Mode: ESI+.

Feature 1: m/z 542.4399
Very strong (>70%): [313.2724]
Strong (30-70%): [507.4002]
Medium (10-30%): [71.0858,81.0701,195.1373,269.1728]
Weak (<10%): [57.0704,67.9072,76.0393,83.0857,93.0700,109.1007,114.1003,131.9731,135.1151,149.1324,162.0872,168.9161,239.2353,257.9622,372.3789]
Fragments with one fitting formula: 149.1324 C11H17+, 109.1007 C8H13+, 93.0700 C7H9+, 83.0857 C6H11+, 81.0701 C6H9+, 76.0393 C2H6NO2+, 71.0858 C5H11+, 57.0704 C4H9+. Retention 1516 s.

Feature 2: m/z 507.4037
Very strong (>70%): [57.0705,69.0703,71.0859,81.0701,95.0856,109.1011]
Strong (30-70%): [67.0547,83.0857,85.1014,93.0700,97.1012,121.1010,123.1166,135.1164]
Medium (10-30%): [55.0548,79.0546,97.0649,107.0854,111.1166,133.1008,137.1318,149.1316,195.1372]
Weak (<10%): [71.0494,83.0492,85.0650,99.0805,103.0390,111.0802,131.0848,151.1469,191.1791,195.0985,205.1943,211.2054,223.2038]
Best ion formula, uncertain: C31H55O5+. Retention 1516 s.
Peak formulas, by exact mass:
- 211.2054 C14H27O+
- 205.1943 C15H25+
- 195.1372 C12H19O2+
- 191.1791 C14H23+
- 149.1316 C11H17+
- 137.1318 C10H17+
- 135.1164 C10H15+
- 133.1008 C10H13+
- 121.1010 C9H13+
- 111.1166 C8H15+
- 111.0802 C7H11O+
- 109.1011 C8H13+
- 107.0854 C8H11+
- 99.0805 C6H11O+
- 97.1012 C7H13+
- 97.0649 C6H9O+
- 95.0856 C7H11+
- 93.0700 C7H9+
- 85.1014 C6H13+
- 85.0650 C5H9O+
- 83.0857 C6H11+
- 81.0701 C6H9+
- 79.0546 C6H7+
- 71.0859 C5H11+
- 71.0494 C4H7O+
- 69.0703 C5H9+
- 67.0547 C5H7+
- 57.0705 C4H9+
- 55.0548 C4H7+

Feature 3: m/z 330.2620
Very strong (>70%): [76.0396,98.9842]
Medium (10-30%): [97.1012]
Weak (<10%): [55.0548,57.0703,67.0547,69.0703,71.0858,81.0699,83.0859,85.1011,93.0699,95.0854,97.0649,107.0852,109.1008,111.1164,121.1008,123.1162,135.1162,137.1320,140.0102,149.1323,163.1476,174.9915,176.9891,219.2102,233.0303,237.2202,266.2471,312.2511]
C18H36NO4+; most likely C18H35NO4 as [M+H]+. No structure assigned. Likely class: Carboxylic acids and derivatives. Retention 1519 s.
Ranked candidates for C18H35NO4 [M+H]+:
- 3-hydroxyhexadecanoyl glycine, CCCCCCCCCCCCCC(O)CC(=O)NCC(=O)O: 0.30
- CCCCCCCCCC(O)CCCCCC(=O)NCC(=O)O (in silico): 0.03
- other: 0.67
Peak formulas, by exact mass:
- 219.2102 C16H27+
- 149.1323 C11H17+
- 135.1162 C10H15+
- 121.1008 C9H13+
- 97.1012 C7H13+
- 95.0854 C7H11+
- 83.0859 C6H11+
- 81.0699 C6H9+
- 76.0396 C2H6NO2+
- 69.0703 C5H9+
- 57.0703 C4H9+

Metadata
Organism or sample type: Roseibacterium elongatum
Acquired on: Q Exactive Plus
Preparation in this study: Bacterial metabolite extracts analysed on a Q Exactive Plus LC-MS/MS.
Setting: Wadden Sea isolate
Material: bacterial metabolite extract
Data set: microbeMASST submission MPI Bremen
Tags: Bacteria, Metabolite extract
Accession: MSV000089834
